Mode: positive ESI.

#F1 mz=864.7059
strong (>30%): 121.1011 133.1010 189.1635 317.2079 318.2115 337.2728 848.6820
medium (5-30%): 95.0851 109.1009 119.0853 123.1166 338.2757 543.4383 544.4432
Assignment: Composition C55H94NO6+; not identified further. Likely class: Glycerolipids. tR 1545 s.
Peak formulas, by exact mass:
95.0851 C7H11+
109.1009 C8H13+
119.0853 C9H11+
121.1011 C9H13+
123.1166 C9H15+
133.1010 C10H13+
189.1635 C14H21+
337.2728 C21H37O3+
543.4383 C35H59O4+

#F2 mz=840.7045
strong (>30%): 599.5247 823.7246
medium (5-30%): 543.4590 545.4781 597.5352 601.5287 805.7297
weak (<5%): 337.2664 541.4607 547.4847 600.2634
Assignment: Composition C53H94NO6+; not identified further. Likely class: Glycerolipids. A better scan would help confirm this. tR 1556 s.
Peak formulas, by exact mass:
543.4590 C32H63O6+
545.4781 C32H65O6+
599.5247 C36H71O6+

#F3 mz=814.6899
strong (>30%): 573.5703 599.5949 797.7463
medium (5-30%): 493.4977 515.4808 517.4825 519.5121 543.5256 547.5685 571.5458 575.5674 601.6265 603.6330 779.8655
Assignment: Tentative composition C51H92NO6+. tR 1558 s.

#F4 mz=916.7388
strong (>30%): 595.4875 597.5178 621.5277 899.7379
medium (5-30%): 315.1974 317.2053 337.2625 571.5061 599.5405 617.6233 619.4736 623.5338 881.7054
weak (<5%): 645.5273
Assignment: Tentative composition C59H98NO6+. A better scan would help confirm this. tR 1560 s.

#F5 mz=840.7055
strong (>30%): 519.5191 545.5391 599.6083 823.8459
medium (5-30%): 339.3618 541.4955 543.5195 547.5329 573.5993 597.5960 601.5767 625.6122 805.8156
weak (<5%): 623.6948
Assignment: Tentative composition C53H94NO6+. tR 1564 s.

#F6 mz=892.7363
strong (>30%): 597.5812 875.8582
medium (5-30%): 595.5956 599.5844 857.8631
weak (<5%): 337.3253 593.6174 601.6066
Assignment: Tentative composition C57H98NO6+. A better scan would help confirm this. Some main peaks are unassigned, so the spectrum may be mixed. tR 1565 s.

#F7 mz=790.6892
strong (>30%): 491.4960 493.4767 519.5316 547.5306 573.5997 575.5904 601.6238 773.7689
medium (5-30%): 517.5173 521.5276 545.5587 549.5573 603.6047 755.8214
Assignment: Tentative composition C49H92NO6+. A better scan would help confirm this. tR 1571 s.

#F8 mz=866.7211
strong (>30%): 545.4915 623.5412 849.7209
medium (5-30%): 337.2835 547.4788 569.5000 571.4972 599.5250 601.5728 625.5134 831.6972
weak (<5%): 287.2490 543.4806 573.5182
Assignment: Composition C55H96NO6+; not identified further. Likely class: Glycerolipids. A better scan would help confirm this. tR 1573 s.
Peak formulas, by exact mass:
545.4915 C36H65O3+
599.5250 C36H71O6+
849.7209 C55H95NO5+•

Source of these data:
Organism: Homo sapiens
MS platform: LTQ Velos ETD
Method: LC-MS/MS lipidomics positive mode
Material: blood plasma
Clinical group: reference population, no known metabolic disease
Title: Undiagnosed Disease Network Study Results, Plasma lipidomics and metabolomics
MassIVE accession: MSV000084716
